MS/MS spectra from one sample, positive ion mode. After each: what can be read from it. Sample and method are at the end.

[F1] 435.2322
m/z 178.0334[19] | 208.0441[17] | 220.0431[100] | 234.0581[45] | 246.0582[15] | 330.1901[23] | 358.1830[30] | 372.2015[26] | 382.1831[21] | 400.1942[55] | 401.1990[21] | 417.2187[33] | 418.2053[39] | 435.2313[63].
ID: Best ion formula, uncertain: C23H35N2O4S+. tR 5.0 min.
Annotated peaks: 435.2313: C23H35N2O4S+ (precursor); 418.2053: C23H32NO4S+ (loss of NH3); 400.1942: C23H30NO3S+ (loss of H2O + NH3); 382.1831: C23H28NO2S+ (loss of 2 H2O + NH3); 372.2015: C22H30NO2S+ (loss of CH5NO2); 358.1830: C21H28NO2S+ (loss of C2H7NO2); 330.1901: C20H28NOS+; 246.0582: C13H12NO2S+; 234.0581: C12H12NO2S+; 220.0431: C11H10NO2S+; 208.0441: C10H10NO2S+; 178.0334: C9H8NOS+

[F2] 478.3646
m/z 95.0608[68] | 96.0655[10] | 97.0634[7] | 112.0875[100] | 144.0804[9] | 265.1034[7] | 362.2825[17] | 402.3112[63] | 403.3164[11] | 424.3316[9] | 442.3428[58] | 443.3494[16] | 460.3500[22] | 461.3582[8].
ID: Losses from the precursor: 2 H2O to 442.3428. Ranked ion formulas (unconfirmed): C27H48N3O4+ 0.67. If right, neutral C27H47N3O4, [M+H]+. If C27H48N3O4+: fragments: 442.3428 C27H44N3O2+, 424.3316 C27H42N3O+, 402.3112 C24H40N3O2+, 112.0875 C5H10N3+, 95.0608 C5H7N2+. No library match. tR 5.1 min.

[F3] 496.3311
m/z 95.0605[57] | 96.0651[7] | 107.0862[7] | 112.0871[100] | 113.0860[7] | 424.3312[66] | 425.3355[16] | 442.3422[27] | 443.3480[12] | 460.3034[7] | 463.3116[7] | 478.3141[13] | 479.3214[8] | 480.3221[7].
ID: Small ions: 112.0871 C5H10N3+, 107.0862 C8H11+, 95.0605 C5H7N2+. Formula: undetermined. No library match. tR 5.6 min.

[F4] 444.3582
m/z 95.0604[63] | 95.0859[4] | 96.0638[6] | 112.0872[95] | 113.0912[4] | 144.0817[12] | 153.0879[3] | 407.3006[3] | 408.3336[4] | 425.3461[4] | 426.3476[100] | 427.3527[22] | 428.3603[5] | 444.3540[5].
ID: C27H46N3O2+; most likely C27H45N3O2 as [M+H]+. No structure assigned. Class: Fatty Acyls. tR 6.1 min.
Annotated peaks: 444.3540: C27H46N3O2+ (precursor); 426.3476: C27H44N3O+ (loss of H2O); 112.0872: C5H10N3+; 95.0859: C7H11+; 95.0604: C5H7N2+

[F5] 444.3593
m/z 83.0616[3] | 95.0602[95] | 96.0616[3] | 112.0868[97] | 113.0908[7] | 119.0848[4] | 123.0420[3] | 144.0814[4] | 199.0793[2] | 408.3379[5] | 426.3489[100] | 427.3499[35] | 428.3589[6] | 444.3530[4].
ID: C27H46N3O2+; most likely C27H45N3O2 as [M+H]+. No structure assigned. tR 6.1 min.
Annotated peaks: 426.3489: C27H44N3O+ (loss of H2O); 408.3379: C27H42N3+ (loss of 2 H2O); 112.0868: C5H10N3+; 95.0602: C5H7N2+

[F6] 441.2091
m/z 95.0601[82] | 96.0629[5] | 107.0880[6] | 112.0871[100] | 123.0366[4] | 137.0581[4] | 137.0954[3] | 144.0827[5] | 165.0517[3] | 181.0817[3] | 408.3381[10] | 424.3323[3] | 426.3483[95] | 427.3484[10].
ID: Small ions: 112.0871 C5H10N3+, 95.0601 C5H7N2+. Formula: undetermined. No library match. tR 6.1 min.

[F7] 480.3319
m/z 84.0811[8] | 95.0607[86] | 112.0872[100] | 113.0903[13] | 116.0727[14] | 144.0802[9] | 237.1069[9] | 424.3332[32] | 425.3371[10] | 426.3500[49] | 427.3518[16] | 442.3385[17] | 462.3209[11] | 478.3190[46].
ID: Losses from the precursor: H2O to 462.3209. Small ions: 95.0607 C5H7N2+, 84.0811 C5H10N+. Formula: undetermined. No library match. tR 6.3 min.

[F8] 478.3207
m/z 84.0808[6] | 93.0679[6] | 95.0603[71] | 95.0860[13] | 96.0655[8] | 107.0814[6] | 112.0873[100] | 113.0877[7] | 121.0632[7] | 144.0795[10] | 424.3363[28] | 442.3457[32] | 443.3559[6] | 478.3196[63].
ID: Losses from the precursor: HCl to 442.3457. Small ions: 107.0814 C3H11N2O2+, 95.0860 C7H11+, 95.0603 C5H7N2+, 84.0808 C5H10N+. Formula: undetermined. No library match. tR 6.6 min.

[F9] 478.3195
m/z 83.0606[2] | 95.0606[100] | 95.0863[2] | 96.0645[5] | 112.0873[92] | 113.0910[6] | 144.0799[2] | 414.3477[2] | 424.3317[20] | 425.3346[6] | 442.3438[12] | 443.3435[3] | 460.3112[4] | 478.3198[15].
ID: Losses from the precursor: HCl to 442.3438. Small ions: 95.0606 C5H7N2+. Formula: undetermined. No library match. tR 6.7 min.

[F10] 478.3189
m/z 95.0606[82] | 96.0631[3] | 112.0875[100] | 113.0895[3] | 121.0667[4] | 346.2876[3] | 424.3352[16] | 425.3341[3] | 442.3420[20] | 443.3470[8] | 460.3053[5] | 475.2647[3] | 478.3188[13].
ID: Losses from the precursor: HCl to 442.3420. Small ions: 95.0606 C5H7N2+. Formula: undetermined. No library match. tR 6.8 min.

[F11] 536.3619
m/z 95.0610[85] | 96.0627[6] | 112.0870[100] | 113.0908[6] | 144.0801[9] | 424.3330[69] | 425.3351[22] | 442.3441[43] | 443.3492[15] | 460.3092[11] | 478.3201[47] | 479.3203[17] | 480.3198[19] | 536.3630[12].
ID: Small ions: 112.0870 C5H10N3+, 95.0610 C5H7N2+. Formula: undetermined. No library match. tR 7.1 min.

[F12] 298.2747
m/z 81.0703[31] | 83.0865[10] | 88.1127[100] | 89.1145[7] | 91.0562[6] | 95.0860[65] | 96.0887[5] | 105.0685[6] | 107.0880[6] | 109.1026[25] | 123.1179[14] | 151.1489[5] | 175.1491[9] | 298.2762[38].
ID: C18H36NO2+; most likely C18H35NO2 as [M+H]+. No structure assigned. tR 7.2 min.
Annotated peaks: 298.2762: C18H36NO2+ (precursor); 151.1489: C11H19+; 123.1179: C9H15+; 95.0860: C7H11+; 88.1127: C5H14N+; 83.0865: C6H11+; 81.0703: C6H9+

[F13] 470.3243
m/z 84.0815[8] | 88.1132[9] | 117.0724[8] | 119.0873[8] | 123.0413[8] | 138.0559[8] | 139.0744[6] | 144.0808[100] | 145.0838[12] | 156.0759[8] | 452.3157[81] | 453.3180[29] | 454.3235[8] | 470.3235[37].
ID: Best ion formula, uncertain: C27H45NNaO4+. Another ion of the same compound would help confirm this. tR 7.7 min.
Annotated peaks: 470.3235: C27H45NNaO4+ (precursor); 452.3157: C27H43NNaO3+ (loss of H2O); 138.0559: C7H8NO2+; 123.0413: C5H8NaO2+; 88.1132: C5H14N+; 84.0815: C5H10N+

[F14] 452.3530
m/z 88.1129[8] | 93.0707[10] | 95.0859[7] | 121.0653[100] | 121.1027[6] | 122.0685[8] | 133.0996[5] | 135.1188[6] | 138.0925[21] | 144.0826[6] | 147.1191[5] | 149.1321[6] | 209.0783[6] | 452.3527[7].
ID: Small ions: 149.1321 C11H17+, 121.0653 C8H9O+, 95.0859 C7H11+, 93.0707 C7H9+, 88.1129 C5H14N+. Formula: undetermined. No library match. tR 7.9 min.

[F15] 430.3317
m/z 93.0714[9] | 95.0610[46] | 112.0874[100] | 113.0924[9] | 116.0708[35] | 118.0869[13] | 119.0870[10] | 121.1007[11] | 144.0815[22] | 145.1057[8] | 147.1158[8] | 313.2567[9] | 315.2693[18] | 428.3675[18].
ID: Small ions: 121.1007 C9H13+, 118.0869 C5H12NO2+, 116.0708 C5H10NO2+, 95.0610 C5H7N2+. Formula: undetermined. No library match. tR 7.9 min.

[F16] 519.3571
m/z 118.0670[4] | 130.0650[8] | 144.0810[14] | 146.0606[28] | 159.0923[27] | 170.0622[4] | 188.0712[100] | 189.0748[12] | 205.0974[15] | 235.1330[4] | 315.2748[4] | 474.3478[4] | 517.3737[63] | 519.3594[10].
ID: C33H47N2O3+; most likely C33H46N2O3 as [M+H]+. No structure assigned. Class: Carboxylic acids and derivatives. tR 7.9 min.
Annotated peaks: 519.3594: C33H47N2O3+ (precursor); 235.1330: C14H19O3+; 205.0974: C11H13N2O2+; 188.0712: C11H10NO2+; 159.0923: C10H11N2+; 146.0606: C9H8NO+; 130.0650: C9H8N+

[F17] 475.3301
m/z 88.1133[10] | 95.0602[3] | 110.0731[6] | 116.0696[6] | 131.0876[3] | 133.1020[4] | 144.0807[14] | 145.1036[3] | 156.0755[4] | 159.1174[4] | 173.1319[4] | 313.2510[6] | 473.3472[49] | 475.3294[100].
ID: Small ions: 173.1319 C13H17+, 159.1174 C12H15+, 133.1020 C10H13+, 95.0602 C5H7N2+. Formula: undetermined. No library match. tR 7.9 min.

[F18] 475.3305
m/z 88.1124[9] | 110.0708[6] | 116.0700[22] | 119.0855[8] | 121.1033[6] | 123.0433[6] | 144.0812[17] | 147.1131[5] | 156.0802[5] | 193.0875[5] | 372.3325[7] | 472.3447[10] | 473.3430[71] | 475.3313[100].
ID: Small ions: 147.1131 C6H15N2O2+, 119.0855 C9H11+, 116.0700 C5H10NO2+, 110.0708 C5H8N3+, 88.1124 C5H14N+. Formula: undetermined. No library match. tR 7.9 min.

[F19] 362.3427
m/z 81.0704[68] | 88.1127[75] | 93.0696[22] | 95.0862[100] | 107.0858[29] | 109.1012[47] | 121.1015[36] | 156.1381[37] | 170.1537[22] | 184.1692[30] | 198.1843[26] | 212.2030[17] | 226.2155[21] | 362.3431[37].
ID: C24H44NO+; most likely C24H43NO as [M+H]+. No structure assigned. tR 8.2 min.
Annotated peaks: 362.3431: C24H44NO+ (precursor); 184.1692: C11H22NO+; 170.1537: C10H20NO+; 156.1381: C9H18NO+; 121.1015: C9H13+; 109.1012: C8H13+; 107.0858: C8H11+; 95.0862: C7H11+; 93.0696: C7H9+; 88.1127: C5H14N+; 81.0704: C6H9+
Candidates for C24H43NO [M+H]+, with the chance of each: 0.14 CCC=CCC=CCC=CCCCCCCCCC(=O)NCCCCC (in silico); 0.86 none of these

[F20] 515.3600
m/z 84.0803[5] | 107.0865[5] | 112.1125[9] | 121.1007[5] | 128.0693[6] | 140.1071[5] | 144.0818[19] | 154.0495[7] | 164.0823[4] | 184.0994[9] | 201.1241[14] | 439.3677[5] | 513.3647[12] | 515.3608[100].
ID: Best ion formula, uncertain: C32H48N2NaO2+. This scan alone may not settle the call. tR 8.3 min.
Annotated peaks: 515.3608: C32H48N2NaO2+ (precursor); 184.0994: C12H12N2+•; 154.0495: C8H7N2Na+•; 140.1071: C8H14NO+; 128.0693: C4H11NNaO2+; 121.1007: C9H13+; 112.1125: C7H14N+; 107.0865: C8H11+; 84.0803: C5H10N+

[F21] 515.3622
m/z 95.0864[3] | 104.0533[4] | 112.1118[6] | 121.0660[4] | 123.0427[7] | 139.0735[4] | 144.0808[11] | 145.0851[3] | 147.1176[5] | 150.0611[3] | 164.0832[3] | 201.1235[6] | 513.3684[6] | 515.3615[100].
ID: Best ion formula, uncertain: C32H48N2NaO2+. This scan alone may not settle the call. tR 8.3 min.
Annotated peaks: 515.3615: C32H48N2NaO2+ (precursor); 164.0832: C10H12O2+•; 147.1176: C11H15+; 139.0735: C6H12NaO2+; 123.0427: C5H8NaO2+; 121.0660: C8H9O+; 112.1118: C7H14N+; 95.0864: C7H11+

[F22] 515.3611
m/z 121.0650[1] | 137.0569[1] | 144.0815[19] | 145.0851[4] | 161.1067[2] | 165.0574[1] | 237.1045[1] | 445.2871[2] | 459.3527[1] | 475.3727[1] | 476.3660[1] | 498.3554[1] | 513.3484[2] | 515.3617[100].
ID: C32H48N2NaO2+; most likely C32H48N2O2 as [M+Na]+. No structure assigned. tR 8.4 min.
Annotated peaks: 515.3617: C32H48N2NaO2+ (precursor); 161.1067: C10H13N2+; 137.0569: C6H10NaO2+; 121.0650: C8H9O+
Candidates for C32H48N2O2 [M+Na]+, with the chance of each: 0.11 CCCCCc1oc(CCCCCCCCCCC(=O)NCCc2c[nH]c3ccccc23)c(C)c1C (in silico); 0.89 none of these

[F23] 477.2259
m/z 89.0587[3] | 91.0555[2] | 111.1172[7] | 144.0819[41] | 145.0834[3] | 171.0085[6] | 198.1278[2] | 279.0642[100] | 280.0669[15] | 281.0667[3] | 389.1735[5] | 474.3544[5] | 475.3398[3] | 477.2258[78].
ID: Small ions: 111.1172 C8H15+. Formula: undetermined. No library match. tR 8.5 min.

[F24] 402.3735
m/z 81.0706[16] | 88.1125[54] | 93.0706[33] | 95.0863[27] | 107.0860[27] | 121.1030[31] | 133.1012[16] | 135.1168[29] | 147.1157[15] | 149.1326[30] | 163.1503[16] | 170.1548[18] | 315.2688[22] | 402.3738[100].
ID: Tentatively the lipid FA 22:4 amide of isoamylamine (C27H47NO, [M+H]+). tR 8.6 min.
Annotated peaks: 402.3738: C27H48NO+ (precursor); 315.2688: C22H35O+ (loss of C5H13N); 170.1548: C10H20NO+; 149.1326: C11H17+; 135.1168: C10H15+; 133.1012: C10H13+; 107.0860: C8H11+; 95.0863: C7H11+; 93.0706: C7H9+; 88.1125: C5H14N+; 81.0706: C6H9+

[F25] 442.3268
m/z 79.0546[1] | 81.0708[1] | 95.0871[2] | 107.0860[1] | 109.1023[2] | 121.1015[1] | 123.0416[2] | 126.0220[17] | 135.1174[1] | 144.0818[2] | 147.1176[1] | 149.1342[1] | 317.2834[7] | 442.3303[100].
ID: Small ions: 147.1176 C11H15+, 135.1174 C10H15+, 121.1015 C9H13+, 109.1023 C8H13+, 107.0860 C8H11+, 81.0708 C6H9+, 79.0546 C6H7+. Formula: undetermined. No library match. tR 8.6 min.

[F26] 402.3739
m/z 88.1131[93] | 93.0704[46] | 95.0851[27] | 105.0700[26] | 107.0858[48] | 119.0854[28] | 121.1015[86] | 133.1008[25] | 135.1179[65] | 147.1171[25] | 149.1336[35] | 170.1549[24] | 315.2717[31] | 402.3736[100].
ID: Tentatively the lipid FA 22:4 amide of isoamylamine (C27H47NO, [M+H]+). tR 8.6 min.
Annotated peaks: 402.3736: C27H48NO+ (precursor); 170.1549: C10H20NO+; 149.1336: C11H17+; 147.1171: C11H15+; 135.1179: C10H15+; 133.1008: C10H13+; 121.1015: C9H13+; 119.0854: C9H11+; 107.0858: C8H11+; 105.0700: C8H9+; 95.0851: C7H11+; 93.0704: C7H9+; 88.1131: C5H14N+

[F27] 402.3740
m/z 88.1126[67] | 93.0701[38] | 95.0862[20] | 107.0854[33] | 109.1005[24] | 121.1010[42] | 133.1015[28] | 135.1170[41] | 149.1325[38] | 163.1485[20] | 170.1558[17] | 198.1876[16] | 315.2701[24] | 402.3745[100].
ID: Tentatively the lipid FA 22:4 amide of isoamylamine (C27H47NO, [M+H]+). tR 8.6 min.
Annotated peaks: 402.3745: C27H48NO+ (precursor); 315.2701: C22H35O+ (loss of C5H13N); 163.1485: C12H19+; 149.1325: C11H17+; 135.1170: C10H15+; 133.1015: C10H13+; 121.1010: C9H13+; 109.1005: C8H13+; 107.0854: C8H11+; 95.0862: C7H11+; 93.0701: C7H9+; 88.1126: C5H14N+

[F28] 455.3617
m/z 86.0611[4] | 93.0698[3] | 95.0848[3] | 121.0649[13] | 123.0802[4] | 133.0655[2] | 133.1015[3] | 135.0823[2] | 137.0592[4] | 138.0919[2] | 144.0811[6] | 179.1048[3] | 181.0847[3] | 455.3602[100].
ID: Best ion formula, uncertain: C27H48N2NaO2+. Another ion of the same compound would help confirm this. tR 8.7 min.
Annotated peaks: 455.3602: C27H48N2NaO2+ (precursor); 179.1048: C9H16NaO2+; 138.0919: C8H12NO+; 137.0592: C8H9O2+; 133.1015: C10H13+; 133.0655: C9H9O+; 123.0802: C8H11O+; 121.0649: C8H9O+; 95.0848: C7H11+; 93.0698: C7H9+; 86.0611: C4H8NO+

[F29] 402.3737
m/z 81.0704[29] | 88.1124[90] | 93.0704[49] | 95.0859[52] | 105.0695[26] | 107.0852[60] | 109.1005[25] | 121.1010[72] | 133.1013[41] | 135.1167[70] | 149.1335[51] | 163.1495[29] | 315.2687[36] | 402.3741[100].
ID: Tentatively the lipid FA 22:4 amide of isoamylamine (C27H47NO, [M+H]+). tR 8.7 min.
Annotated peaks: 402.3741: C27H48NO+ (precursor); 315.2687: C22H35O+ (loss of C5H13N); 149.1335: C11H17+; 135.1167: C10H15+; 133.1013: C10H13+; 121.1010: C9H13+; 109.1005: C8H13+; 107.0852: C8H11+; 105.0695: C8H9+; 95.0859: C7H11+; 93.0704: C7H9+; 88.1124: C5H14N+; 81.0704: C6H9+

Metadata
Mass spectrometer: maXis
Material: synthetic N-acyl amide mixture from C22:3 fatty acid
Run type: standard
Method: LC-MS/MS positive mode, maXis Q-ToF
Dataset: Synthetic mixtures of acyl amides
Keywords: acyl amides, lipid
